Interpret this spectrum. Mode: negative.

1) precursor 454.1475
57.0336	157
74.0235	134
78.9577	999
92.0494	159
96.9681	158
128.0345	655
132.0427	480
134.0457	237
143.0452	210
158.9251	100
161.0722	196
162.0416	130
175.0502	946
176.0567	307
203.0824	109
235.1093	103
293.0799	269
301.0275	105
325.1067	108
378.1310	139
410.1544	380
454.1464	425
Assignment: Neutral losses: CO2 to 410.1544. Small ions: 143.0452 C5H7N2O3-, 128.0345 C5H6NO3-, 92.0494 C6H6N-, 74.0235 C2H4NO2-, 57.0336 C3H5O-.

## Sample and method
Organism listed for the study: Rattus norvegicus
Instrument: Thermo Q Exactive HF-X Orbitrap
Preparation in this study: Cells washed with PBS, quenched in methanol, extracted with methanol:water 4:1 by freeze-thaw, reconstituted in methanol:water 7:3. HSS T3 reversed-phase UPLC, Q Exactive HF-X, positive and negative ESI, full scan m/z 75-1000 with data-dependent MS2.
Method: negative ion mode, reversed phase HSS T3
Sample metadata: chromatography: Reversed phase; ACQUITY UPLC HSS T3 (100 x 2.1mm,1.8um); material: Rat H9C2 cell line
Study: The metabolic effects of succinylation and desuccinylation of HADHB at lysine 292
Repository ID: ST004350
